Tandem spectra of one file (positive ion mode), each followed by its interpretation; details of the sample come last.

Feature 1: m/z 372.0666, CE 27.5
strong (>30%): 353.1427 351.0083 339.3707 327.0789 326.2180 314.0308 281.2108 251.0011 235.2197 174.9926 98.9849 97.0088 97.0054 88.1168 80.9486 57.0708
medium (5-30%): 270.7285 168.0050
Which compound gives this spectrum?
Reads as inorganic or metal-containing ion. This scan alone may not settle the call. Estimated probability 0.78. The spectrum may be mixed. tR 106 s.

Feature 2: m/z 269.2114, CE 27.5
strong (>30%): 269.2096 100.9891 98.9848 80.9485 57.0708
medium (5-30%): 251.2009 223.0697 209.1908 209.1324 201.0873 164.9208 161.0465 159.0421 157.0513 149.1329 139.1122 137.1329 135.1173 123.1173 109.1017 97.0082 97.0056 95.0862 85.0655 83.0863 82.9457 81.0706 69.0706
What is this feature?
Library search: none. Formula: undetermined. Low-mass fragments fit 149.1329 C11H17+, 139.1122 C9H15O+, 137.1329 C10H17+, 135.1173 C10H15+, 123.1173 C9H15+, 109.1017 C8H13+, 95.0862 C7H11+, 85.0655 C5H9O+, 83.0863 C6H11+, 81.0706 C6H9+, 69.0706 C5H9+. The spectrum may be mixed. tR 110 s.

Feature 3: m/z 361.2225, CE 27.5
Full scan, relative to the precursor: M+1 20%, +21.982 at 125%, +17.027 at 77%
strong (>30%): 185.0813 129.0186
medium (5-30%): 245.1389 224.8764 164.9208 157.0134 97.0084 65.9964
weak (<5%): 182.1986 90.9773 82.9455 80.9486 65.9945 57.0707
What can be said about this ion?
Likely Tributyl citrate, CCCCOC(=O)CC(O)(CC(=O)OCCCC)C(=O)OCCCC (C18H32O7, [M+H]+). Class: Carboxylic acids and derivatives. Estimated probability 0.80. tR 114 s.
Possible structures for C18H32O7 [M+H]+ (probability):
  Tributyl citrate, CCCCOC(=O)CC(O)(CC(=O)OCCCC)C(=O)OCCCC 0.80
  tris(2-methylpropyl) 2-hydroxypropane-1,2,3-tricarboxylate, CC(C)COC(=O)CC(O)(CC(=O)OCC(C)C)C(=O)OCC(C)C 0.05
  none of these 0.15
Peak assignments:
  129.0186 = C5H5O4+
  157.0134 = C6H5O5+
  185.0813 = C9H13O4+ loss of C9H20O3
  245.1389 = C12H21O5+ (*C(O)(CC(=O)OCCCC)C(=O)OCCCC)

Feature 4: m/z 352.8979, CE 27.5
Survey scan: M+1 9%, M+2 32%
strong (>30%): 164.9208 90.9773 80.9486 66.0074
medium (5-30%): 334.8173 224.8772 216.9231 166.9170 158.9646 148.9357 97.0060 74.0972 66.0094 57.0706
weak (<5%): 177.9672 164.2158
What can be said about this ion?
Reads as inorganic or metal-containing ion. Estimated probability 0.80. tR 113 s.

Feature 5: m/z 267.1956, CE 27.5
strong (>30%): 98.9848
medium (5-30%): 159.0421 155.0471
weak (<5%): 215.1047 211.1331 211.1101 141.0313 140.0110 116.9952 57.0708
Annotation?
Best ion formula, uncertain: C16H27O3+. This scan alone may not settle the call. Some main peaks are unassigned, so the spectrum may be mixed. The spectrum may be mixed. tR 115 s.

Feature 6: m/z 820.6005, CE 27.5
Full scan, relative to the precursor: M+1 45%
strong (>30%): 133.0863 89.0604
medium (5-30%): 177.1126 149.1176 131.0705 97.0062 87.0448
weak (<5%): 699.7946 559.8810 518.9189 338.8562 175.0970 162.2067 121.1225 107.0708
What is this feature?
Best ion formula, uncertain: C40H86NO15+. Estimated probability 0.67. tR 112 s.
Possible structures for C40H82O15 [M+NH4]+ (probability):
  CCCCCCCCCCCCOCCOCCOCCOCCOCCOCCOCCOCCOCCOCCOCCOCCOCCOCCO 0.50
  none of these 0.50
Peak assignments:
  87.0448 = C4H7O2+
  89.0604 = C4H9O2+
  107.0708 = C4H11O3+
  131.0705 = C6H11O3+
  133.0863 = C6H13O3+
  149.1176 = C7H17O3+
  177.1126 = C8H17O4+

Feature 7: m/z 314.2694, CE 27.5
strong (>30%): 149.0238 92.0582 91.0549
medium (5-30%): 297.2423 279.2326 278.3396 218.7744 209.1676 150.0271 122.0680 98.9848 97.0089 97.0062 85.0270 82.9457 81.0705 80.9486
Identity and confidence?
Tentatively the lipid FA 18:2;O (C18H32O3, [M+NH4]+). The spectrum may be mixed. tR 107 s.

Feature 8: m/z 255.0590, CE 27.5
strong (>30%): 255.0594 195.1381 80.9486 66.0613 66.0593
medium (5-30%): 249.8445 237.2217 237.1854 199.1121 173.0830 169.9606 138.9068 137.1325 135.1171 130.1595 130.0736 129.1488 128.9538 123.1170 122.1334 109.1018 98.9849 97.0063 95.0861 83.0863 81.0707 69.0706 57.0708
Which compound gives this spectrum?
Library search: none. Formula: undetermined. The spectrum may be mixed. tR 113 s.

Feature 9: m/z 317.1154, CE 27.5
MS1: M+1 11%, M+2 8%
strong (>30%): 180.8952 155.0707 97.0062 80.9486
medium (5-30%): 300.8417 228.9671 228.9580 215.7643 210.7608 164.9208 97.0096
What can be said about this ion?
Ion formula C16H22KO4+; adduct and structure open. Another ion of the same compound would help confirm this. Some main peaks are unassigned, so the spectrum may be mixed. tR 111 s.

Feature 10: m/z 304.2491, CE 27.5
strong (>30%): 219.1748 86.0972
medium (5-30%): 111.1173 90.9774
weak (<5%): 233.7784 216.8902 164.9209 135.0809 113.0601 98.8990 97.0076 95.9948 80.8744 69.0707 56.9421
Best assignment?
Best ion formula, uncertain: C16H34NO4+. This scan alone may not settle the call. Estimated probability 0.85. The spectrum may be mixed. tR 112 s.
Peak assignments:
  111.1173 = C8H15+ loss of C8H19NO4
  219.1748 = C15H23O+ loss of CH11NO3

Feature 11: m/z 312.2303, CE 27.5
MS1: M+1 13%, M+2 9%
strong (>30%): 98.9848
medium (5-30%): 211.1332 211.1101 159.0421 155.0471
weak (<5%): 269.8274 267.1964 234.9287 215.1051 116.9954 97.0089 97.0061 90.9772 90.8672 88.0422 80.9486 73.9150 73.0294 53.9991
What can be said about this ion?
Best ion formula, uncertain: C14H35NO4P+. Class: Organic phosphoric acids and derivatives. Estimated probability 0.72. tR 106 s.
Possible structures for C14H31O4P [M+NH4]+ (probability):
  dibutyl hexyl phosphate, CCCCCCOP(=O)(OCCCC)OCCCC 0.11
  butyl ethyl octyl phosphate, CCCCCCCCOP(=O)(OCC)OCCCC 0.04
  none of these 0.85
Peak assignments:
  98.9848 = H4O4P+
  155.0471 = C4H12O4P+ loss of C10H23N
  211.1101 = C8H20O4P+ loss of C6H15N

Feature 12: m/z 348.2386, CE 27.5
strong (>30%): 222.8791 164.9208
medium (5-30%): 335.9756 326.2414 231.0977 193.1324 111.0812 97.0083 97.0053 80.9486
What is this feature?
Best ion formula, uncertain: C17H34NO6+. The call may need more than this one scan. Some main peaks are unassigned, so the spectrum may be mixed. The spectrum may be mixed. tR 107 s.

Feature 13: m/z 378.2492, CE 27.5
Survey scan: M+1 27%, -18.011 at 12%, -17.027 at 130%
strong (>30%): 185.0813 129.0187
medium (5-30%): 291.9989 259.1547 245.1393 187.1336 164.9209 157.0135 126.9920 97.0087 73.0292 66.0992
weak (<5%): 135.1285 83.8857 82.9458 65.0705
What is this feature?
Likely Tributyl citrate, CCCCOC(=O)CC(O)(CC(=O)OCCCC)C(=O)OCCCC (C18H32O7, [M+NH4]+). Class: Carboxylic acids and derivatives. Estimated probability 0.70. tR 115 s.
Possible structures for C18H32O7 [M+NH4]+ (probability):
  Tributyl citrate, CCCCOC(=O)CC(O)(CC(=O)OCCCC)C(=O)OCCCC 0.70
  tris(2-methylpropyl) 2-hydroxypropane-1,2,3-tricarboxylate, CC(C)COC(=O)CC(O)(CC(=O)OCC(C)C)C(=O)OCC(C)C 0.05
  dibutyl 2-(1-butylperoxyethenyl)-2-hydroxybutanedioate, C=C(OOCCCC)C(O)(CC(=O)OCCCC)C(=O)OCCCC 0.03
  none of these 0.22
Peak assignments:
  73.0292 = C3H5O2+
  129.0187 = C5H5O4+
  157.0135 = C6H5O5+
  185.0813 = C9H13O4+ loss of C9H23NO3
  187.1336 = C10H19O3+ loss of C8H17NO4
  245.1393 = C12H21O5+ (*C(O)(CC(=O)OCCCC)C(=O)OCCCC)
  259.1547 = C13H23O5+ loss of C5H13NO2

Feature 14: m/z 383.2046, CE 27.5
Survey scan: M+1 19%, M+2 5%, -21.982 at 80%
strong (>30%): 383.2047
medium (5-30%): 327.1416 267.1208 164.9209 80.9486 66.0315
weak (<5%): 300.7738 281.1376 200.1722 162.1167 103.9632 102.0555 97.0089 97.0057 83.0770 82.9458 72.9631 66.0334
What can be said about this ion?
Ion formula C18H32NaO7+; adduct and structure open. tR 114 s.

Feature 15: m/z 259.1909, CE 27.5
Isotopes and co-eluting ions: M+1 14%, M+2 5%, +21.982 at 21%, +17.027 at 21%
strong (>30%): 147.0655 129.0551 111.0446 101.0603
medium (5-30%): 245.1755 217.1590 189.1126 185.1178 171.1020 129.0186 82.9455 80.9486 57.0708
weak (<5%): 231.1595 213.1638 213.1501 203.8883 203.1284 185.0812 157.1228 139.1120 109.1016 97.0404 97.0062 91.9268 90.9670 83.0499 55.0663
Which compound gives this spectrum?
Ion C14H27O4+, likely [M+H]+ of C14H26O4; structure open. Class: Fatty Acyls. Estimated probability 0.99. tR 112 s.
Possible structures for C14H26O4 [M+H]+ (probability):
  Diisobutyl adipate, CC(C)COC(=O)CCCCC(=O)OCC(C)C 0.30
  dibutyladipate, CCCCOC(=O)CCCCC(=O)OCCCC 0.21
  none of these 0.49
Peak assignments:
  57.0708 = C4H9+
  101.0603 = C5H9O2+ loss of C9H18O2
  111.0446 = C6H7O2+ loss of C8H20O2
  129.0551 = C6H9O3+ loss of C8H18O
  147.0655 = C6H11O4+ loss of C8H16
  171.1020 = C9H15O3+ loss of C5H12O
  185.1178 = C10H17O3+ loss of C4H10O
  189.1126 = C9H17O4+ loss of C5H10
  231.1595 = C12H23O4+ loss of C2H4
  245.1755 = C13H25O4+ loss of CH2

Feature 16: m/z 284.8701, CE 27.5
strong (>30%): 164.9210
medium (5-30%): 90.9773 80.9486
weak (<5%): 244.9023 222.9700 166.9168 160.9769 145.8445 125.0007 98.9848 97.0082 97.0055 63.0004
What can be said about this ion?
Reads as inorganic or metal-containing ion. Estimated probability 0.80. The spectrum may be mixed. tR 112 s.

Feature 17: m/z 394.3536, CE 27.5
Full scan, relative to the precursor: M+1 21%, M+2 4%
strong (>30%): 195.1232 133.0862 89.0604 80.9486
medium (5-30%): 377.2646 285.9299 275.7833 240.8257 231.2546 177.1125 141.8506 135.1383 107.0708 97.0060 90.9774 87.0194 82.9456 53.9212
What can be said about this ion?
Ion C21H48NO5+, likely [M+NH4]+ of C21H44O5; structure open. Class: Organooxygen compounds. This scan alone may not settle the call. Estimated probability 0.91. tR 106 s.
Possible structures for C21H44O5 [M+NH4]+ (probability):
  2-[2-[2-(2-tridecoxyethoxy)ethoxy]ethoxy]ethanol, CCCCCCCCCCCCCOCCOCCOCCOCCO 0.12
  2-[2-[2-(2-tridecan-7-yloxyethoxy)ethoxy]ethoxy]ethanol, CCCCCCC(CCCCCC)OCCOCCOCCOCCO 0.06
  CCCCCCCCCCCC(C)OCCOCCOCCOCCO (in silico) 0.04
  none of these 0.78
Peak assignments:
  107.0708 = C4H11O3+
  195.1232 = C8H19O5+ loss of C13H29N

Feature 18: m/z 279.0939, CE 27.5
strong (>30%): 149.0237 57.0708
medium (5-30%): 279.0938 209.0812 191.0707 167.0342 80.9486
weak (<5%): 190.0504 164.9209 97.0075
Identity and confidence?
Best ion formula, uncertain: C18H16OP+. The call may need more than this one scan. Some main peaks are unassigned, so the spectrum may be mixed. The spectrum may be mixed. tR 107 s.

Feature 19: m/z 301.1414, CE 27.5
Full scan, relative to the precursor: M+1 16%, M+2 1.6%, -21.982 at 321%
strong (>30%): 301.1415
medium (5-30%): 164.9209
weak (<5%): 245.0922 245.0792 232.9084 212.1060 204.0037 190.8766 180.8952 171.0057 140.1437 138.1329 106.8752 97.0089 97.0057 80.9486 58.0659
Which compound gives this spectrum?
Ion formula C16H22NaO4+; adduct and structure open. Another ion of the same compound would help confirm this. tR 111 s.

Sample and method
Sample origin: Homo sapiens
Acquired on: Thermo Q Exactive Orbitrap
Preparation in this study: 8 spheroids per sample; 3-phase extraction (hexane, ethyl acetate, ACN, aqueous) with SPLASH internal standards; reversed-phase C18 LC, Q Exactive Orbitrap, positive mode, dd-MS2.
Strain: TERT-hWA
Material: Adipocyte spheroids
Extract: hexane phase
Time: day 6
Treatment: adipogenic differentiation cocktail
Method: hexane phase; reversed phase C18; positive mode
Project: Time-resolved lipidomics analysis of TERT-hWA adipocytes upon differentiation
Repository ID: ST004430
